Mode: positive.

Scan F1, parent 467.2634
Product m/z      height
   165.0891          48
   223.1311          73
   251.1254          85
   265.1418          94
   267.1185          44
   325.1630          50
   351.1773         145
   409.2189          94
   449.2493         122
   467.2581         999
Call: Ranked ion formulas (unconfirmed): C23H40NaO8+, score 0.29. RT 3.8 min.

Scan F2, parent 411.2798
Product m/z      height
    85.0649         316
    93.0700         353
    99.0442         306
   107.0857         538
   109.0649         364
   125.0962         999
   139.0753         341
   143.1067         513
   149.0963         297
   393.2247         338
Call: By mass alone: 149.0963 C10H13O+, 143.1067 C8H15O2+, 109.0649 C7H9O+, 107.0857 C8H11+, 99.0442 C5H7O2+, 93.0700 C7H9+, 85.0649 C5H9O+. RT 3.8 min.

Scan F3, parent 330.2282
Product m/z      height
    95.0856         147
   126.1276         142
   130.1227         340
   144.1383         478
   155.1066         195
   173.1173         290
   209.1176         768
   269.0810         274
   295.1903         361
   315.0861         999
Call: Best ion formula, uncertain: C17H32NO5+. A better scan would help confirm this. Confidence 0.88. RT 3.8 min.
Assigned peaks: 95.0856 C7H11+; 155.1066 C9H15O2+; 173.1173 C9H17O3+; 295.1903 C17H27O4+ (H2O + NH3 lost)

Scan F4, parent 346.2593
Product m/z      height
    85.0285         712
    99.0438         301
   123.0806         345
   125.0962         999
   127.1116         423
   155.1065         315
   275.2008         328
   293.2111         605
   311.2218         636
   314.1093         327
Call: Ion C18H36NO5+, likely [M+NH4]+ of C18H32O5; structure open. Confidence 0.84. RT 3.9 min.
Assigned peaks: 85.0285 C4H5O2+; 99.0438 C5H7O2+; 127.1116 C8H15O+; 155.1065 C9H15O2+; 275.2008 C18H27O2+ (H9NO3 lost); 293.2111 C18H29O3+ (2 H2O + NH3 lost); 311.2218 C18H31O4+ (H2O + NH3 lost)

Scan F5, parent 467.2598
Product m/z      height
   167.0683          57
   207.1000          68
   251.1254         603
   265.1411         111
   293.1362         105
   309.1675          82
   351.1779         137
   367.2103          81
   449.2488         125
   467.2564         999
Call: Ranked ion formulas (unconfirmed): C23H40NaO8+, score 0.30. Neutral losses: H2O to 449.2488. RT 3.9 min.

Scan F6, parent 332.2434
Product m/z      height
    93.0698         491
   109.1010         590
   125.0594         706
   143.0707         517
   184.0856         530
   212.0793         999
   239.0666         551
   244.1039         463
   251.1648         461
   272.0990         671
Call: Best ion formula, uncertain: C17H34NO5+. A better scan would help confirm this. RT 4.0 min.

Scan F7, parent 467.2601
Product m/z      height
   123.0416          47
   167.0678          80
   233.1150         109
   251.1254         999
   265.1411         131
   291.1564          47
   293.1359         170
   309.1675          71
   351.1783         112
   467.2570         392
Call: Best ion formula, uncertain: C23H40NaO8+. A better scan would help confirm this. Confidence 0.74. RT 4.0 min.
Assigned peaks: 123.0416 C5H8NaO2+; 167.0678 C7H12NaO3+; 233.1150 C12H18NaO3+; 251.1254 C12H20NaO4+; 265.1411 C13H22NaO4+; 291.1564 C15H24NaO4+; 293.1359 C14H22NaO5+; 309.1675 C15H26NaO5+; 351.1783 C17H28NaO6+; 467.2570 C23H40NaO8+ precursor

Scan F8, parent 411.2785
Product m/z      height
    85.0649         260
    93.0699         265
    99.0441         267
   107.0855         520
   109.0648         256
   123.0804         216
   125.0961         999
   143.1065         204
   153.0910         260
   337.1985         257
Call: By mass alone: 143.1065 C8H15O2+, 109.0648 C7H9O+, 107.0855 C8H11+, 99.0441 C5H7O2+, 93.0699 C7H9+, 85.0649 C5H9O+. RT 4.0 min.

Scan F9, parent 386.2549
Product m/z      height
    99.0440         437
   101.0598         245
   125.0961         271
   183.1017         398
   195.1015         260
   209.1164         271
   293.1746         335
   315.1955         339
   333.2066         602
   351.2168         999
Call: Best ion formula, uncertain: C20H36NO6+. Confidence 0.85. RT 4.0 min.
Assigned peaks: 99.0440 C5H7O2+; 101.0598 C5H9O2+; 183.1017 C10H15O3+; 195.1015 C11H15O3+; 209.1164 C12H17O3+; 293.1746 C17H25O4+ (C3H11NO2 lost); 315.1955 C20H27O3+ (H9NO3 lost); 333.2066 C20H29O4+ (2 H2O + NH3 lost); 351.2168 C20H31O5+ (H2O + NH3 lost)

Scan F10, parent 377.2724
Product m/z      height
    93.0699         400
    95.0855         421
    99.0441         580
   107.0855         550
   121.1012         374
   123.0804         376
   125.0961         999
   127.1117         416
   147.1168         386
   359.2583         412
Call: Ranked ion formulas (unconfirmed): C20H41O4S+, score 0.87. The first would be C20H40O4S as [M+H]+. Under C20H41O4S+: fragments: 147.1168 C11H15+, 127.1117 C8H15O+, 107.0855 C8H11+, 99.0441 C5H7O2+, 95.0855 C7H11+, 93.0699 C7H9+. RT 4.0 min.

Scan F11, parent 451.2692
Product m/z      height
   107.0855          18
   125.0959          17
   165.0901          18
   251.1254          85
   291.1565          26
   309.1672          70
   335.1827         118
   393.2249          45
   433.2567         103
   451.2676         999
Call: By mass alone: 107.0855 C8H11+. RT 4.2 min.

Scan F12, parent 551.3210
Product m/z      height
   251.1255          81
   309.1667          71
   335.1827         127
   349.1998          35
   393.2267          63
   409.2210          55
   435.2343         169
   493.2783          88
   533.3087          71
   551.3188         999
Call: Best ion formula, uncertain: C28H48NaO9+. Confidence 0.57. RT 4.2 min.
Assigned peaks: 251.1255 C12H20NaO4+; 309.1667 C15H26NaO5+; 335.1827 C17H28NaO5+; 393.2267 C22H33O6+; 435.2343 C22H36NaO7+; 533.3087 C28H46NaO8+ (H2O lost); 551.3188 C28H48NaO9+ precursor

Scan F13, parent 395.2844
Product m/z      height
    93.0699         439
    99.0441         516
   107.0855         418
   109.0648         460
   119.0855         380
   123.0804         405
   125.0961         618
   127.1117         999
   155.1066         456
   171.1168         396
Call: By mass alone: 171.1168 C13H15+, 155.1066 C9H15O2+, 127.1117 C8H15O+, 119.0855 C9H11+, 109.0648 C7H9O+, 107.0855 C8H11+, 99.0441 C5H7O2+, 93.0699 C7H9+. RT 4.2 min.

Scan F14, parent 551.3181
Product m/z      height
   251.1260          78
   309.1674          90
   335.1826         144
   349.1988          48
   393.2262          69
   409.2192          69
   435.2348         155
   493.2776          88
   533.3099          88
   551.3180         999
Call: Best ion formula, uncertain: C28H48NaO9+. Confidence 0.62. RT 4.2 min.
Assigned peaks: 251.1260 C12H20NaO4+; 309.1674 C15H26NaO5+; 335.1826 C17H28NaO5+; 349.1988 C18H30NaO5+; 409.2192 C20H34NaO7+; 435.2348 C22H36NaO7+; 533.3099 C28H46NaO8+ (H2O lost); 551.3180 C28H48NaO9+ precursor

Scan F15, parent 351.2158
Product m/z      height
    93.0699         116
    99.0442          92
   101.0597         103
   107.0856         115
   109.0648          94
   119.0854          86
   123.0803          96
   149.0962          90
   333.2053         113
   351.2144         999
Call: Ion C20H31O5+, likely [M+H]+ of C20H30O5; structure open. A better scan would help confirm this. Confidence 0.83. RT 4.2 min.
Assigned peaks: 93.0699 C7H9+; 99.0442 C5H7O2+; 101.0597 C5H9O2+; 107.0856 C8H11+; 109.0648 C7H9O+; 119.0854 C9H11+; 149.0962 C10H13O+; 333.2053 C20H29O4+ (H2O lost); 351.2144 C20H31O5+ precursor

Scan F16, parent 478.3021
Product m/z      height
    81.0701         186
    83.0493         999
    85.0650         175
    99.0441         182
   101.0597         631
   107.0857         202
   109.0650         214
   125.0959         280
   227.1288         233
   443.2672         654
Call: Best ion formula, uncertain: C23H44NO9+. Confidence 0.85. RT 4.2 min.
Assigned peaks: 81.0701 C6H9+; 83.0493 C5H7O+; 85.0650 C5H9O+; 99.0441 C5H7O2+; 101.0597 C5H9O2+; 107.0857 C8H11+; 109.0650 C7H9O+

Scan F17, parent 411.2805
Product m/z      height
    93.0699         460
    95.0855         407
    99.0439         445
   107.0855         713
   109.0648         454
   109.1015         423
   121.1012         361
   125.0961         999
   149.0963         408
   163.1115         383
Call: By mass alone: 163.1115 C11H15O+, 149.0963 C10H13O+, 109.1015 C8H13+, 109.0648 C7H9O+, 107.0855 C8H11+, 99.0439 C5H7O2+, 95.0855 C7H11+, 93.0699 C7H9+. RT 4.2 min.

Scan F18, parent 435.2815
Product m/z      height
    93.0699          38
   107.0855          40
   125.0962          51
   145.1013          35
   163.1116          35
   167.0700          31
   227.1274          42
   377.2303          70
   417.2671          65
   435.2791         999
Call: By mass alone: 163.1116 C11H15O+, 145.1013 C11H13+, 107.0855 C8H11+, 93.0699 C7H9+. RT 4.2 min.

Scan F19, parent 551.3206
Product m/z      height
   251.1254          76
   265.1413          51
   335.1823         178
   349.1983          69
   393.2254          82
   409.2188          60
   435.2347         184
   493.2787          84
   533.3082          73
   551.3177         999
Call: Best ion formula, uncertain: C28H48NaO9+. Confidence 0.62. RT 4.3 min.
Assigned peaks: 251.1254 C12H20NaO4+; 265.1413 C13H22NaO4+; 335.1823 C17H28NaO5+; 349.1983 C18H30NaO5+; 409.2188 C20H34NaO7+; 435.2347 C22H36NaO7+; 533.3082 C28H46NaO8+ (H2O lost); 551.3177 C28H48NaO9+ precursor

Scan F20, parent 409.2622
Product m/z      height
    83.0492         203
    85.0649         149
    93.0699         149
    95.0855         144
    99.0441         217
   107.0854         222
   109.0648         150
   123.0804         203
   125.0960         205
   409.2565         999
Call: Best ion formula, uncertain: C19H38NO8+. The selected precursor is its M+1 isotope peak. Confidence 0.57. RT 4.3 min.

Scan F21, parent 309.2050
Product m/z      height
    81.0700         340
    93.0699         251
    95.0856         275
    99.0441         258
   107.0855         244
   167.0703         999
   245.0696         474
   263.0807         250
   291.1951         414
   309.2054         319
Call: Composition C18H29O4+; not identified further. A better scan would help confirm this. Confidence 0.97. RT 4.3 min.
Assigned peaks: 81.0700 C6H9+; 93.0699 C7H9+; 95.0856 C7H11+; 99.0441 C5H7O2+; 107.0855 C8H11+; 167.0703 C9H11O3+; 291.1951 C18H27O3+ (H2O lost); 309.2054 C18H29O4+ precursor

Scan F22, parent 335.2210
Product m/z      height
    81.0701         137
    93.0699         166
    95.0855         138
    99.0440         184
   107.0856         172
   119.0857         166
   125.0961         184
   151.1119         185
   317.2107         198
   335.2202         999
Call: Composition C20H31O4+; not identified further. A better scan would help confirm this. Confidence 0.97. RT 4.3 min.
Assigned peaks: 81.0701 C6H9+; 93.0699 C7H9+; 95.0855 C7H11+; 99.0440 C5H7O2+; 107.0856 C8H11+; 119.0857 C9H11+; 151.1119 C10H15O+; 317.2107 C20H29O3+ (H2O lost); 335.2202 C20H31O4+ precursor

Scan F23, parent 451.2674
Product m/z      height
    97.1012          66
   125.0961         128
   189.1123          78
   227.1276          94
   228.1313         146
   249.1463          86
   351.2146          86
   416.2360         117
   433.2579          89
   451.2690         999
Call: Neutral losses: H2O to 433.2579. By mass alone: 97.1012 C7H13+. RT 4.3 min.

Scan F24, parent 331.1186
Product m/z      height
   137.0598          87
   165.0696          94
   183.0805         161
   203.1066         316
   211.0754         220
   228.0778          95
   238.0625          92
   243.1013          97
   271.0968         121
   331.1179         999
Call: Ion C18H19O6+, likely [M+H]+ of C18H18O6; structure open. Confidence 0.83. RT 4.3 min.
Assigned peaks: 137.0598 C8H9O2+; 165.0696 C13H9+; 183.0805 C13H11O+; 203.1066 C13H15O2+; 211.0754 C14H11O2+; 228.0778 C14H12O3+•; 238.0625 C15H10O3+•; 243.1013 C15H15O3+ (C3H4O3 lost); 271.0968 C16H15O4+ (C2H4O2 lost); 331.1179 C18H19O6+ precursor

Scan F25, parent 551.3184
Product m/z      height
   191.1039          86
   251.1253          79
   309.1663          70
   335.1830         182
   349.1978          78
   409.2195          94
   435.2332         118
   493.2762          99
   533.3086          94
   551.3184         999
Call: Best ion formula, uncertain: C28H48NaO9+. Confidence 0.62. RT 4.3 min.
Assigned peaks: 191.1039 C10H16NaO2+; 251.1253 C12H20NaO4+; 309.1663 C15H26NaO5+; 335.1830 C17H28NaO5+; 349.1978 C18H30NaO5+; 409.2195 C20H34NaO7+; 493.2762 C25H42NaO8+ (C3H6O lost); 533.3086 C28H46NaO8+ (H2O lost); 551.3184 C28H48NaO9+ precursor

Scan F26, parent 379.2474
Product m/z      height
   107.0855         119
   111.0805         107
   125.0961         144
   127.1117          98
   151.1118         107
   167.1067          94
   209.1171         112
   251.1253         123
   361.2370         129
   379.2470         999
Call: Ion C22H35O5+, likely [M+H]+ of C22H34O5; structure open. Confidence 0.80. RT 4.4 min.
Assigned peaks: 107.0855 C8H11+; 111.0805 C7H11O+; 127.1117 C8H15O+; 151.1118 C10H15O+; 167.1067 C10H15O2+; 209.1171 C12H17O3+; 361.2370 C22H33O4+ (H2O lost); 379.2470 C22H35O5+ precursor

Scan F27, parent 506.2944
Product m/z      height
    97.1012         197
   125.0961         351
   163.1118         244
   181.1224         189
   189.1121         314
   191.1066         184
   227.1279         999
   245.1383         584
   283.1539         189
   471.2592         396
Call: Best ion formula, uncertain: C24H44NO10+. Confidence 0.88. RT 4.4 min.
Assigned peaks: 97.1012 C7H13+; 163.1118 C11H15O+; 181.1224 C11H17O2+; 189.1121 C9H17O4+; 191.1066 C12H15O2+; 227.1279 C12H19O4+; 245.1383 C12H21O5+; 283.1539 C15H23O5+; 471.2592 C24H39O9+ (H2O + NH3 lost)

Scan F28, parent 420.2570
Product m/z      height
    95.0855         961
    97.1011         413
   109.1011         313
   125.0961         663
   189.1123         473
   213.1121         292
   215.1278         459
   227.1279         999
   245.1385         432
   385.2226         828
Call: Best ion formula, uncertain: C20H38NO8+. RT 4.4 min.
Assigned peaks: 95.0855 C7H11+; 97.1011 C7H13+; 109.1011 C8H13+; 189.1123 C9H17O4+; 213.1121 C11H17O4+; 215.1278 C11H19O4+; 227.1279 C12H19O4+; 245.1385 C12H21O5+; 385.2226 C20H33O7+ (H2O + NH3 lost)

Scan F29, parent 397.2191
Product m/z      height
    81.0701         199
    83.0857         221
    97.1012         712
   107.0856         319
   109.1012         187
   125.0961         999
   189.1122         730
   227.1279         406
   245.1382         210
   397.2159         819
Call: Ranked ion formulas (unconfirmed): C19H34NaO7+, score 0.41. By mass alone: 109.1012 C8H13+, 107.0856 C8H11+, 97.1012 C7H13+, 83.0857 C6H11+, 81.0701 C6H9+. RT 4.4 min.

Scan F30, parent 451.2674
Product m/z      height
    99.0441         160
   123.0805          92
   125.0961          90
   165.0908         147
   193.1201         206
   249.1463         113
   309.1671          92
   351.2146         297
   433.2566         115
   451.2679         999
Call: Ranked ion formulas (unconfirmed): C23H40NaO7+, score 0.44. Neutral losses: H2O to 433.2566. By mass alone: 99.0441 C5H7O2+. RT 4.4 min.

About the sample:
Source given for the study: Homo sapiens
Acquired on: Q Exactive
Run details: extract: ethanol; material: surface swab; setting: house
Title: Homechem LCMS data
Keywords: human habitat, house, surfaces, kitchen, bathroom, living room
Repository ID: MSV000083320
